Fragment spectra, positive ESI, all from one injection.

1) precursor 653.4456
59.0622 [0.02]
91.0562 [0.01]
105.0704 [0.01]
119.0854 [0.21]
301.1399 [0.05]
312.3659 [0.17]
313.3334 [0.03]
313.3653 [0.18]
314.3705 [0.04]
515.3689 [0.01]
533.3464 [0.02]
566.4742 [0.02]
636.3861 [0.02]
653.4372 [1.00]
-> Small ions: 119.0854 C9H11+, 105.0704 C8H9+. RT 5.4 min.

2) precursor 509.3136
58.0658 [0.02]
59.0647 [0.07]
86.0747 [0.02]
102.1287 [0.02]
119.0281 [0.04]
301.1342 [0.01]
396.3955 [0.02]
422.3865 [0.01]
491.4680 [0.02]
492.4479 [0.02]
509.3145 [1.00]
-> Best ion formula, uncertain: C30H47NaO3P+. Another ion of the same compound would help confirm this. RT 5.0 min.

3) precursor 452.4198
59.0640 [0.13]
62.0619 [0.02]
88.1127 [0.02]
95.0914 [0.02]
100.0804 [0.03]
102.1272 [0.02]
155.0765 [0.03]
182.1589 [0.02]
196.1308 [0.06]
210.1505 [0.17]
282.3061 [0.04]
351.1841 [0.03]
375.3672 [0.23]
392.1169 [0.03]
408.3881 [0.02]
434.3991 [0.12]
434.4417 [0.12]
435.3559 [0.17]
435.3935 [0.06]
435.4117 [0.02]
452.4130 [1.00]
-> Losses from the precursor: NH3 to 435.3935. Small ions: 102.1272 C6H16N+, 88.1127 C5H14N+. RT 5.1 min.

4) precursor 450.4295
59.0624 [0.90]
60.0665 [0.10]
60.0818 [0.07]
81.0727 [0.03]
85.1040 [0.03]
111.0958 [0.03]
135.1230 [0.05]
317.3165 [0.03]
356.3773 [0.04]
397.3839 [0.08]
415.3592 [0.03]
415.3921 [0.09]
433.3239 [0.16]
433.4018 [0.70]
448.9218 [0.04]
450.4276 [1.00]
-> Best ion formula, uncertain: C29H56NO2+. RT 5.2 min.

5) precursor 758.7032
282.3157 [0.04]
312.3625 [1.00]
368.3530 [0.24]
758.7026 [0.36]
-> Candidate ion formulas, none certain: C49H92NO4+ (100% of fragment height). Under C49H92NO4+: fragments: 368.3530 C23H46NO2+, 312.3625 C21H46N+. RT 5.5 min.

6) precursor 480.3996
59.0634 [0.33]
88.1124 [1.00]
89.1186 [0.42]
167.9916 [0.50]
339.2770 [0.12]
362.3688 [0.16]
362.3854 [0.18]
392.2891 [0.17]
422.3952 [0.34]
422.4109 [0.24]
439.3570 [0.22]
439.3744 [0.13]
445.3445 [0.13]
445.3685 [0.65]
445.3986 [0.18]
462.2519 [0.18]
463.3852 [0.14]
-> Best ion formula, uncertain: C27H55NNaO4+. Another ion of the same compound would help confirm this. RT 5.1 min.

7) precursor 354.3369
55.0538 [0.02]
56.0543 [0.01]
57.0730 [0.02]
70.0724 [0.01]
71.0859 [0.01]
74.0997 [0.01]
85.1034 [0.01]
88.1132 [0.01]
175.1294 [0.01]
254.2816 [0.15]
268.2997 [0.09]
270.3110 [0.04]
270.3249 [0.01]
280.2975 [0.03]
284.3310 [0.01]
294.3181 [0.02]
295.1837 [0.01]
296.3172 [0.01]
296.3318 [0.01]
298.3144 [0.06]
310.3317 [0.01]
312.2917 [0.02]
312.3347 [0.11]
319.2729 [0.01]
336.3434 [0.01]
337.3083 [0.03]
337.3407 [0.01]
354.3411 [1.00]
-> Losses from the precursor: C3H6 to 312.2917. Small ions: 71.0859 C5H11+, 55.0538 C4H7+. RT 5.1 min.

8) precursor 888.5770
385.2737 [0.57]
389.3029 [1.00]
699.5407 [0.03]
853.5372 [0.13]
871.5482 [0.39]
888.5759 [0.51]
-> Best ion formula, uncertain: C50H83NO10P+. RT 5.1 min.
Fragment ions: 385.2737 = C25H37O3+; 389.3029 = C25H41O3+; 853.5372 = C50H78O9P+ loss of H2O + NH3; 871.5482 = C50H80O10P+ loss of NH3; 888.5759 = C50H83NO10P+ precursor

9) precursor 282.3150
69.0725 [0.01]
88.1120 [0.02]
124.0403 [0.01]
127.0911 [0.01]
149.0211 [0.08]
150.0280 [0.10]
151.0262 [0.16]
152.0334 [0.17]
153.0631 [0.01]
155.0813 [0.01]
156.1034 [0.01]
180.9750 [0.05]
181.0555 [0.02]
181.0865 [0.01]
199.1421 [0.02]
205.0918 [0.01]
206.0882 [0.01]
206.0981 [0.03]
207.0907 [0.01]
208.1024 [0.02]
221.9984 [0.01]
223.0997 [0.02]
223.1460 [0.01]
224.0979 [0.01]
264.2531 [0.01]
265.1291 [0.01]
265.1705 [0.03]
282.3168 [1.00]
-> Best ion formula, uncertain: C19H40N+. May be an in-source fragment. RT 5.5 min.

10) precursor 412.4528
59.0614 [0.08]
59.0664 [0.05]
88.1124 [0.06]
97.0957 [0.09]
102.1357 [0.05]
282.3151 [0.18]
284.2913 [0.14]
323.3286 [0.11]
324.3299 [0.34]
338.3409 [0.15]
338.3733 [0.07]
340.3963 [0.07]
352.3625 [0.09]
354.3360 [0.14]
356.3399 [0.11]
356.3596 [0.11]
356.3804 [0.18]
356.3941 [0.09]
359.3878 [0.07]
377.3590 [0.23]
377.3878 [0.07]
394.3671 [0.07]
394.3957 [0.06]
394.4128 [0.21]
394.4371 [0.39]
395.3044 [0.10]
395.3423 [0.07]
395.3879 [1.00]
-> Small ions: 88.1124 C5H14N+, 59.0614 C2H7N2+. RT 5.2 min.

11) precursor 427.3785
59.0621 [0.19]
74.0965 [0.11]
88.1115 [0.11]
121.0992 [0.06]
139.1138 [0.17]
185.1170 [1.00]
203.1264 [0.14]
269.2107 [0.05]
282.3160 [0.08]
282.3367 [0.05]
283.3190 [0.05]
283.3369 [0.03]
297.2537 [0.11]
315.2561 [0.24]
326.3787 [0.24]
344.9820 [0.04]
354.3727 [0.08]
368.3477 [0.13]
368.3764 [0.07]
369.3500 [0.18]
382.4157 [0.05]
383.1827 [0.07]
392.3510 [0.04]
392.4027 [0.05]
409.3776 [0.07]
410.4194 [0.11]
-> Likely formula C26H50O4 ([M+H]+, ion C26H51O4+). RT 5.5 min.

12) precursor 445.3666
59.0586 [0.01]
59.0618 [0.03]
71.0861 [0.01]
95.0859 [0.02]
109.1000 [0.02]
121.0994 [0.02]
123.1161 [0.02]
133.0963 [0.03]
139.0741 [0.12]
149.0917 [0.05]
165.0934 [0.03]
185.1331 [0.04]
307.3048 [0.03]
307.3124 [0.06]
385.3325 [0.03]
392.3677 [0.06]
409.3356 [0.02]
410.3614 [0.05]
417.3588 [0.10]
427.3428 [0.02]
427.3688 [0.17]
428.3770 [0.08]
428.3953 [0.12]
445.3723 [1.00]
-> Small ions: 149.0917 C5H13N2O3+, 133.0963 C5H13N2O2+, 123.1161 C9H15+, 95.0859 C7H11+, 71.0861 C5H11+. RT 5.1 min.

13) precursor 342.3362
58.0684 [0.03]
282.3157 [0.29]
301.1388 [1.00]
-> Best ion formula, uncertain: C21H44NO2+. Some main peaks are unassigned, so the spectrum may be mixed. RT 5.5 min.

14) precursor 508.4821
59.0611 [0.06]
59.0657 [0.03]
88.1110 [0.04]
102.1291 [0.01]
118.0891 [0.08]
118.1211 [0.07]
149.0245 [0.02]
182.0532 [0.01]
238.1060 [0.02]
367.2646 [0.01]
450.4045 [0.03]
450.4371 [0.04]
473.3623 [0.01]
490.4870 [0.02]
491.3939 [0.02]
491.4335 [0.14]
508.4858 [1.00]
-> Small ions: 88.1110 C5H14N+, 59.0611 C2H7N2+. RT 5.1 min.

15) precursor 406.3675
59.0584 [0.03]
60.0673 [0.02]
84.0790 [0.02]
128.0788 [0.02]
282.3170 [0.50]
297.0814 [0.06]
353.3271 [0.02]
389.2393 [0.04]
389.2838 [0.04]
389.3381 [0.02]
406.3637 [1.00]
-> Candidate ion formulas, none certain: C26H48NO2+ (30% of fragment height). RT 5.1 min.

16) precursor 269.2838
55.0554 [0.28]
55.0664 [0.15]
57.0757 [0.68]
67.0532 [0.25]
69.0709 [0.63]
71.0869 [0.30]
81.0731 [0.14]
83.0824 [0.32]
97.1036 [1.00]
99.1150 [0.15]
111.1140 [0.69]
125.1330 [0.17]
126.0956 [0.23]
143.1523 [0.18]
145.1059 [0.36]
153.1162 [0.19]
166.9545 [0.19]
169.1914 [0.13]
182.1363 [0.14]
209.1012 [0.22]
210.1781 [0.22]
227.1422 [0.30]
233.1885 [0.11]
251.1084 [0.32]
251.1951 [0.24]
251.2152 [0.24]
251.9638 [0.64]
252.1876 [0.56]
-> Best ion formula, uncertain: C18H37O+. RT 5.4 min.

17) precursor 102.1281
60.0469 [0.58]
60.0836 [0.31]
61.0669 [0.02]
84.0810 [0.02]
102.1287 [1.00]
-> Best ion formula, uncertain: C6H16N+. RT 5.4 min.

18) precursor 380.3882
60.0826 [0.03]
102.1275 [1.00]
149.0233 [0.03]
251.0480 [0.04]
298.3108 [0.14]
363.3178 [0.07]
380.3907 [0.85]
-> Candidate ion formulas, none certain: C25H50NO+ (41% of fragment height). Small ions: 102.1275 C6H16N+. RT 5.3 min.

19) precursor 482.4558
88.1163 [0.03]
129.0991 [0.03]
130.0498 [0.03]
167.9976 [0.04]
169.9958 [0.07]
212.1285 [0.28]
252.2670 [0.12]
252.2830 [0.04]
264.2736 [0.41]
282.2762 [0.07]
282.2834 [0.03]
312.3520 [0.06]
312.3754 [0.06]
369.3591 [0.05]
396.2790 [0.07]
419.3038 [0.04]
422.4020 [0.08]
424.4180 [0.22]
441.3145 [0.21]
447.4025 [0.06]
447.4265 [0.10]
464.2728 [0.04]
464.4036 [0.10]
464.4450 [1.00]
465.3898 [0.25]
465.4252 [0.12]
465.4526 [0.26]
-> The ion is C30H60NO3+. This scan alone may not settle the call. RT 5.5 min.

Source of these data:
Organism: Mus musculus
Run details: material: dorsal root ganglia; strain: C57BL/6; treatment: high-fat diet; time: 24 weeks of age
Dataset: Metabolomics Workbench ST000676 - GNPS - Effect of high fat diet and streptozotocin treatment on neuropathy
